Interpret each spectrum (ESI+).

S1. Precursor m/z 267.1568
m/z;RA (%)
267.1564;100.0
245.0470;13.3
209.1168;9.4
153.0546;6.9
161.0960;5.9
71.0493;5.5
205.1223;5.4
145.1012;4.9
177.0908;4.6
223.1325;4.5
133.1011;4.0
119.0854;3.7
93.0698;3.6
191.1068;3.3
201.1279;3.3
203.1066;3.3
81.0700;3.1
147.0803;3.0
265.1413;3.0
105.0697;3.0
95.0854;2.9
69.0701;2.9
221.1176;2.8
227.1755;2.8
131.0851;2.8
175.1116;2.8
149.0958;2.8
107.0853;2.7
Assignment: Small ions: 131.0851 C10H11+, 95.0854 C7H11+, 81.0700 C6H9+, 71.0493 C4H7O+, 69.0701 C5H9+. No formula scored well. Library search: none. Eluted at 3.0 min.

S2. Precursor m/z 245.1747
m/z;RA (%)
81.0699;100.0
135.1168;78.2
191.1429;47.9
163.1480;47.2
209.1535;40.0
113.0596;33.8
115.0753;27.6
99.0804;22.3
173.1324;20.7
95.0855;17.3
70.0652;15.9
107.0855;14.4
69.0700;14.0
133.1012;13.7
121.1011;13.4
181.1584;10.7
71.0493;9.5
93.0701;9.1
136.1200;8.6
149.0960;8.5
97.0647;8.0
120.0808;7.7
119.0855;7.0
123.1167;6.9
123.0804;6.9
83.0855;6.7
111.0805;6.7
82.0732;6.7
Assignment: Mass differences fit 2 H2O to 209.1535, 3 H2O to 191.1429, CH2O2 + H2O to 181.1584. Small ions: 123.1167 C9H15+, 120.0808 C8H10N+, 115.0753 C6H11O2+, 113.0596 C6H9O2+, 111.0805 C7H11O+, 99.0804 C6H11O+, 97.0647 C6H9O+, 95.0855 C7H11+, 83.0855 C6H11+, 81.0699 C6H9+, 71.0493 C4H7O+, 70.0652 C4H8N+, 69.0700 C5H9+. No formula scored well. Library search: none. Eluted at 2.9 min.

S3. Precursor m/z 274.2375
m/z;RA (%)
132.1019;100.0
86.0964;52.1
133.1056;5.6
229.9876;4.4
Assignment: Likely formula C15H31NO3 ([M+H]+, ion C15H32NO3+). Estimated probability 0.77. Eluted at 3.0 min.
Fragment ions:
86.0964 C5H12N+ (loss of C10H20O3)
132.1019 C6H14NO2+ (loss of C9H18O)

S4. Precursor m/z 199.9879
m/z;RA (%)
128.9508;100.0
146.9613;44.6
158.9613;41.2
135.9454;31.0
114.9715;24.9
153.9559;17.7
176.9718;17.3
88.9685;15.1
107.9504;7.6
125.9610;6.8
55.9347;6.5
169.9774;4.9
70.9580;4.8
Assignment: Likely inorganic or metal-containing ion. Estimated probability 0.80. Eluted at 3.2 min.

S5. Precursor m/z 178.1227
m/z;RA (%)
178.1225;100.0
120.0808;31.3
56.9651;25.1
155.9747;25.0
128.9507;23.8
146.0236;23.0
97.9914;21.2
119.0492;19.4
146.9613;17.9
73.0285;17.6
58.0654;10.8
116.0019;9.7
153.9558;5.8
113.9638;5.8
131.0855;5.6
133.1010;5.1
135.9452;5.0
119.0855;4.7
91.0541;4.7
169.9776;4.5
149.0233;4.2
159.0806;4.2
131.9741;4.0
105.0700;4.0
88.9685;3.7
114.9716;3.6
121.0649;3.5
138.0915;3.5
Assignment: Likely formula C11H15NO ([M+H]+, ion C11H16NO+). Eluted at 2.9 min.

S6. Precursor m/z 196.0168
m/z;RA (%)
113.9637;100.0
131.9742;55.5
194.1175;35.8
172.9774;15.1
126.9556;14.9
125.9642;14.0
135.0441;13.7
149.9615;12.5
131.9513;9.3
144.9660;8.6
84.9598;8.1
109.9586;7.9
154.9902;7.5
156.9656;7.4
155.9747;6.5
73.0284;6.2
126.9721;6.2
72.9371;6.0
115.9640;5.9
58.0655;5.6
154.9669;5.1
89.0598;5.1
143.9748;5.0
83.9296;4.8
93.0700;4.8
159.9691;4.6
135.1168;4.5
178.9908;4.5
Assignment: Likely inorganic or metal-containing ion. Estimated probability 0.80. Eluted at 3.2 min.

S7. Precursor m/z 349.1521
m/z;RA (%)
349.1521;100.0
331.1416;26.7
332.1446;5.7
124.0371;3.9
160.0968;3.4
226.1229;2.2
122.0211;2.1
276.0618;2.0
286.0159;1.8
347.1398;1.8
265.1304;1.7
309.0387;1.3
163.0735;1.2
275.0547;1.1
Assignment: Ion formula probably C19H22N2NaO3+. Estimated probability 0.66. Eluted at 3.1 min.
Fragment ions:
122.0211 C4H5NNaO2+
124.0371 C4H7NNaO2+
160.0968 C7H14NO3+ (loss of C12H8NNa)
163.0735 C8H12NaO2+ (loss of C11H10N2O)
226.1229 C15H16NO+ (loss of C4H6NNaO2)
265.1304 C15H18N2NaO+ (loss of C4H4O2)
331.1416 C19H20N2NaO2+ (loss of H2O)
349.1521 precursor

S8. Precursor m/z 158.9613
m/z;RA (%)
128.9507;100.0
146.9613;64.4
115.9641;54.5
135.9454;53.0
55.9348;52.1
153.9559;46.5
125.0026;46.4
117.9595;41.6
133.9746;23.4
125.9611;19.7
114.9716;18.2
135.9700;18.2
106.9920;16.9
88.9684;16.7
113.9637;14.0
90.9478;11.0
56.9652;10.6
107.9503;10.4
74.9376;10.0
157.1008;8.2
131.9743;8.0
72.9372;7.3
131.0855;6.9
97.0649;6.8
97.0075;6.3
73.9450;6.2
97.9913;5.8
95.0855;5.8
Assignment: Likely inorganic or metal-containing ion. Estimated probability 0.80. Eluted at 2.9 min.

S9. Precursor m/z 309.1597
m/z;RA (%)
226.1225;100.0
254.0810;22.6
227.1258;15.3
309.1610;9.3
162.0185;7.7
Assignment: Likely formula C19H20N2O2 ([M+H]+, ion C19H21N2O2+). Estimated probability 0.82. Eluted at 3.2 min.
Fragment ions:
226.1225 C15H16NO+ (loss of C4H5NO)
309.1610 precursor

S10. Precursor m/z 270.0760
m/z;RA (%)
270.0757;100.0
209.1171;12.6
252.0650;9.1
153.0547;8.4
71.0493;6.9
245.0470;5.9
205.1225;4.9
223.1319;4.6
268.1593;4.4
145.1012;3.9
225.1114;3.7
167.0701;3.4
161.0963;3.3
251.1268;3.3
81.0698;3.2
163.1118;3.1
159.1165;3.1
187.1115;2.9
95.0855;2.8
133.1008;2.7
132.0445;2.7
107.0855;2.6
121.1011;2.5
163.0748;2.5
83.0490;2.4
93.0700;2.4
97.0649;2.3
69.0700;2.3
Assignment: Mass differences fit H2O to 252.0650. Small ions: 97.0649 C6H9O+, 83.0490 C5H7O+, 71.0493 C4H7O+, 69.0700 C5H9+. No formula scored well. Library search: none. Eluted at 3.1 min.

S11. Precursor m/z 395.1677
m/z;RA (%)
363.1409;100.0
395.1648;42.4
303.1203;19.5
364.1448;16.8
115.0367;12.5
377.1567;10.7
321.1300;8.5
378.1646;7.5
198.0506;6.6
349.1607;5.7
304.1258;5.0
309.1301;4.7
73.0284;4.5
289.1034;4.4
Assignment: Ion formula probably C18H28NaO8+. Estimated probability 0.79. Eluted at 3.0 min.
Fragment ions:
73.0284 C3H5O2+
115.0367 C3H8NaO3+
303.1203 C15H20NaO5+ (loss of C3H8O3)
309.1301 C14H22NaO6+ (loss of C4H6O2)
321.1300 C15H22NaO6+ (loss of C3H6O2)
363.1409 C17H24NaO7+ (loss of CH4O)
377.1567 C18H26NaO7+ (loss of H2O)
395.1648 precursor

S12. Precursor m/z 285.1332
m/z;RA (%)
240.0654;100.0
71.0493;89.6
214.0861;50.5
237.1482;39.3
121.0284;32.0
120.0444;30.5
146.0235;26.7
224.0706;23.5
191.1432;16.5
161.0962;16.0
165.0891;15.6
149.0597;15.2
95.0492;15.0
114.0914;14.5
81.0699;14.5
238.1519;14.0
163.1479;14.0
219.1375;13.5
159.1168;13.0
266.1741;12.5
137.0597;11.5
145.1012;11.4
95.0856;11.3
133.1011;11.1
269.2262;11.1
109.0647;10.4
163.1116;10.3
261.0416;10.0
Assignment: Small ions: 163.1116 C11H15O+, 145.1012 C11H13+, 137.0597 C8H9O2+, 133.1011 C10H13+, 114.0914 C6H12NO+, 109.0647 C7H9O+, 95.0856 C7H11+, 95.0492 C6H7O+, 81.0699 C6H9+, 71.0493 C4H7O+. No formula scored well. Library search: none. Eluted at 3.0 min.

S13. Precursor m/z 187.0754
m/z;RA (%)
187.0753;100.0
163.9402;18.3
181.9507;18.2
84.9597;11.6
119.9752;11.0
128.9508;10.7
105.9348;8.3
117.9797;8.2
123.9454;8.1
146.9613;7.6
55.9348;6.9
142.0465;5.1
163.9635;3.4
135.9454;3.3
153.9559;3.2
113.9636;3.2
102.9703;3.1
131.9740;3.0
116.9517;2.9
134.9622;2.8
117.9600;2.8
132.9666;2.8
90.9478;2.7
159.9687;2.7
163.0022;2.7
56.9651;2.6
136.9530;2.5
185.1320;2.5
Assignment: Likely inorganic or metal-containing ion. Estimated probability 0.80. Eluted at 3.1 min.

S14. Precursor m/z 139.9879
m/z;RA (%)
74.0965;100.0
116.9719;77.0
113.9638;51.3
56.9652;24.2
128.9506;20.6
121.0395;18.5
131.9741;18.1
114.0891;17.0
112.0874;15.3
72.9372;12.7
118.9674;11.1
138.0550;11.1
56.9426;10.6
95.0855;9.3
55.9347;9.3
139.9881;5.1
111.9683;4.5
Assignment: Likely inorganic or metal-containing ion. Estimated probability 0.80. Eluted at 2.9 min.

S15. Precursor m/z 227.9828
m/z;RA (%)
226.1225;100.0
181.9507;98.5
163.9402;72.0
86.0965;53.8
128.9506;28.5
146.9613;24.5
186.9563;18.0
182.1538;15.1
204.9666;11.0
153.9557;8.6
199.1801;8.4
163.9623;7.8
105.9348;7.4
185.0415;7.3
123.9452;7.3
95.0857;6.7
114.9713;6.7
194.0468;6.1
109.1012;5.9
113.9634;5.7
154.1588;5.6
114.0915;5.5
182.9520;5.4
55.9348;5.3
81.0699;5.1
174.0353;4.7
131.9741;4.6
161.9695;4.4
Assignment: Likely inorganic or metal-containing ion. This scan alone may not settle the call. Estimated probability 0.78. Eluted at 3.2 min.

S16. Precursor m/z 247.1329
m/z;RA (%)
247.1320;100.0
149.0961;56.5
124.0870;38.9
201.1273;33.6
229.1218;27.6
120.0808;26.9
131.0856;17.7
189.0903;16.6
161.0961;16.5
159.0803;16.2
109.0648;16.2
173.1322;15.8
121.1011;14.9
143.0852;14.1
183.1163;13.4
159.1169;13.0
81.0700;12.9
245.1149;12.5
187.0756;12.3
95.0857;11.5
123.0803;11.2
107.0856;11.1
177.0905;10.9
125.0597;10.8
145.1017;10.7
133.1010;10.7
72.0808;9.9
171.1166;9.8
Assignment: Mass differences fit H2O to 229.1218, CH2O2 to 201.1273, CH2O2 + H2O to 183.1163, C2H2O3 to 173.1322. Small ions: 173.1322 C13H17+, 171.1166 C13H15+, 159.1169 C12H15+, 149.0961 C10H13O+, 143.0852 C11H11+, 133.1010 C10H13+, 131.0856 C10H11+, 125.0597 C7H9O2+, 124.0870 C6H10N3+, 123.0803 C8H11O+, 121.1011 C9H13+, 109.0648 C7H9O+, 107.0856 C8H11+, 95.0857 C7H11+, 81.0700 C6H9+, 72.0808 C4H10N+. No formula scored well. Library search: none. Eluted at 2.9 min.

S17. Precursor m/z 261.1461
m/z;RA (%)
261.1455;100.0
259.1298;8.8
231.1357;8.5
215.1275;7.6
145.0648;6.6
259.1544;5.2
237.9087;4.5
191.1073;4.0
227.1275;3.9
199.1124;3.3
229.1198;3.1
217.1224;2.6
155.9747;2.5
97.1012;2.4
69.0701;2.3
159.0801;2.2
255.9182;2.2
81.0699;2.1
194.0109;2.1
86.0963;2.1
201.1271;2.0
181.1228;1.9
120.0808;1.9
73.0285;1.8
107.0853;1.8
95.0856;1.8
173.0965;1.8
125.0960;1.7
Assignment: Mass differences fit CH2O to 231.1357, CH4O to 229.1198. Small ions: 125.0960 C8H13O+, 107.0853 C8H11+, 97.1012 C7H13+, 95.0856 C7H11+, 86.0963 C5H12N+, 81.0699 C6H9+, 73.0285 C3H5O2+, 69.0701 C5H9+. No formula scored well. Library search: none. Eluted at 3.0 min.

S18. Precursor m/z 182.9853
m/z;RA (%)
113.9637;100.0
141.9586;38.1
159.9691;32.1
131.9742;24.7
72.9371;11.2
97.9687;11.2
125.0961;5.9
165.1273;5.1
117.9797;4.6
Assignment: Likely inorganic or metal-containing ion. Estimated probability 0.80. Eluted at 3.0 min.

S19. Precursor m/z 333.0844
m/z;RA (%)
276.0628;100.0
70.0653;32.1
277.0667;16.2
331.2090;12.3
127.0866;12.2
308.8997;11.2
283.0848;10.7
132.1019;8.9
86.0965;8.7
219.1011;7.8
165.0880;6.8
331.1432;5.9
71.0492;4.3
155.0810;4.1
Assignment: Ion formula probably C17H12F3N2O2+. Estimated probability 0.66. Eluted at 3.1 min.
Fragment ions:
70.0653 C4H8N+
71.0492 C4H7O+
276.0628 C15H9F3NO+ (loss of C2H3NO)

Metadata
The study covers: Alternaria sp. CIGOM4, Penicillium echinulatum CONTIG4, Biatriospora sp. CIGOM2, Penicillium sp. CIGOM10
Mass spectrometer: Q Exactive Plus
Study design: Fungal strains isolated from deep-sea sediments of the Gulf of Mexico were grown on rice medium under different temperature, light and salinity conditions (OSMAC) to explore their chemistry and antimicrobial potential. Extracts were profiled by LC-MS/MS and molecular networking.
Material: rice culture organic extract
Study: CIGOM SELECTED 15 g 20210726 MASSIVE
